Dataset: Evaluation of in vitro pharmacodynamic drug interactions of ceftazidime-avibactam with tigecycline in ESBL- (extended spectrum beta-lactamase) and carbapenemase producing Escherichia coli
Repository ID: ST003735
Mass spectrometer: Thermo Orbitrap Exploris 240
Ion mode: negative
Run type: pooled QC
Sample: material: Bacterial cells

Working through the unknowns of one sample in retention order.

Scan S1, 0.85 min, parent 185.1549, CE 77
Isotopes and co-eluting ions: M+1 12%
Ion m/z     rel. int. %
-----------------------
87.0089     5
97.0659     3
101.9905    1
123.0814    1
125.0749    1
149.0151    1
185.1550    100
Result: Fragments: 123.0814 C8H11O-, 97.0659 C6H9O-. The ion is C11H21O2-.

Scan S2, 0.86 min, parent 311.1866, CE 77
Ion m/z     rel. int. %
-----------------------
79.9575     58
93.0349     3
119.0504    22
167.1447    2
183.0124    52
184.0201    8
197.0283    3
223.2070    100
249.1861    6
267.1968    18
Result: Peaks explained: 267.1968 C16H27O3-, 249.1861 C16H25O2-, 223.2070 C15H27O-, 119.0504 C8H7O-. Likely formula C17H28O5 ([M-H]-, ion C17H27O5-). The spectrum may be mixed.
Chance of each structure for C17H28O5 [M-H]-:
  11-(2-hydroxy-3,4-dimethyl-5-oxofuran-2-yl)undecanoic acid, CC1=C(C)C(O)(CCCCCCCCCCC(=O)O)OC1=O: 19%
  COC(C)(C)CCCC(C)CC=C(C(=O)O)C(C)=CC(=O)O: 15%
  5-oxo-2-(1-oxododecan-2-yl)oxolane-2-carboxylic acid, CCCCCCCCCCC(C=O)C1(C(=O)O)CCC(=O)O1: 3%
  other: 63%

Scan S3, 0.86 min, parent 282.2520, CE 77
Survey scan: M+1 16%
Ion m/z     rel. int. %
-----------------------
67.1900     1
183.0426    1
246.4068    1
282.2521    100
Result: Best ion formula, uncertain: C18H33O2-. What was isolated is the M+1 isotope of that ion.

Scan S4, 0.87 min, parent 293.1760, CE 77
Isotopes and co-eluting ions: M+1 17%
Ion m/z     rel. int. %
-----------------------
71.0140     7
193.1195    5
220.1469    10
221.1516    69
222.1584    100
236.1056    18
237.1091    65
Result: Likely formula C17H26O4 ([M-H]-, ion C17H25O4-). Much of the strong signal is not assigned to this ion.

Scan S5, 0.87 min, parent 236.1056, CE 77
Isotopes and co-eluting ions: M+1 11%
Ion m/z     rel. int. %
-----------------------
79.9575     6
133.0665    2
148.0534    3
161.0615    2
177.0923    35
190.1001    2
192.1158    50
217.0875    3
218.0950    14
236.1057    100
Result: Losses from the precursor: H2O to 218.0950, CO2 to 192.1158. Tentative formulas, best first: C9H19NO4P- (82% of fragment height).

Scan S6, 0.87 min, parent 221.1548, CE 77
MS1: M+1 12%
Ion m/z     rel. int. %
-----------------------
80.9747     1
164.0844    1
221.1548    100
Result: Best ion formula, uncertain: C14H21O2-. May be an in-source fragment.

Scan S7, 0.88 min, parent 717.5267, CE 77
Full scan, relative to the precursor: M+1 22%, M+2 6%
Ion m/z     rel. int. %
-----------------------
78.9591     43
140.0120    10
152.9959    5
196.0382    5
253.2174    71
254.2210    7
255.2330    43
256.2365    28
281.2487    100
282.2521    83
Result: Tentatively the lipid PE 34:1 (C39H76NO8P, [M-H]-). What was isolated is the M+1 isotope of that ion.

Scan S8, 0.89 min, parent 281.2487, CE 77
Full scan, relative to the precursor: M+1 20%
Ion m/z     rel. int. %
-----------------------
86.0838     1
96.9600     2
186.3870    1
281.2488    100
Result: The ion is C18H33O2-. A better scan would help confirm this.

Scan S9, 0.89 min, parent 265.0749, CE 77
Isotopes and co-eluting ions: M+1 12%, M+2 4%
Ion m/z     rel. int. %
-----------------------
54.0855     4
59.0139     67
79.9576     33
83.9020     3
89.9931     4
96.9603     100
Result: Fragment formulas: 96.9603 HO4S-, 59.0139 C2H3O2-. Best ion formula, uncertain: C10H17O6S-.

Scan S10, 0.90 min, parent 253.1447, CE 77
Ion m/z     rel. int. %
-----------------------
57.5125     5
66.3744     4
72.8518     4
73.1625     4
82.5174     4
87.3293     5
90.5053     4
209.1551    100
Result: Losses from the precursor: CO2 to 209.1551. Likely formula C14H22O4 ([M-H]-, ion C14H21O4-). A better scan would help confirm this. The spectrum may be mixed.
Chance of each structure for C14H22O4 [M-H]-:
  C=C1C(=O)OC(CCCCCCCC)C1C(=O)O: 32%
  4-methyl-2-octyl-5-oxo-2H-furan-3-carboxylic acid, CCCCCCCCC1OC(=O)C(C)=C1C(=O)O: 3%
  other: 65%

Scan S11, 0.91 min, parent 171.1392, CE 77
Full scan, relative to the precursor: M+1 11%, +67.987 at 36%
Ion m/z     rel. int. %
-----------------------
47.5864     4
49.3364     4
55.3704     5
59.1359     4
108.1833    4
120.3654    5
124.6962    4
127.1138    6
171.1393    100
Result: The ion is C10H19O2-. A better scan would help confirm this.

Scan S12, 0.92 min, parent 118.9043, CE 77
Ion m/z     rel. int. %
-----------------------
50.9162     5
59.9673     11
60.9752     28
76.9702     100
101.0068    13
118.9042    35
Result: Reads as inorganic or metal-containing ion.

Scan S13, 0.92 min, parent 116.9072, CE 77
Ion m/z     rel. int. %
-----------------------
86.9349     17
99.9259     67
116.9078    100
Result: The ion is CCl3-. A better scan would help confirm this.

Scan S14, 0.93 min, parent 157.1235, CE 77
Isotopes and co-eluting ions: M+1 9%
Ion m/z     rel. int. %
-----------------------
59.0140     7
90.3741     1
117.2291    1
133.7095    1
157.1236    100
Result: Likely formula C9H18O2 ([M-H]-, ion C9H17O2-). A better scan would help confirm this.
Chance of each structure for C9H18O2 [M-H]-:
  Heptyl acetate, CCCCCCCOC(C)=O: 26%
  other: 74%

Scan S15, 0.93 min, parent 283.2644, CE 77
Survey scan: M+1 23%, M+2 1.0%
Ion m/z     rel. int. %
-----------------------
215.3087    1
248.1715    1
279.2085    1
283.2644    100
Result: The ion is C18H35O2-. A better scan would help confirm this.
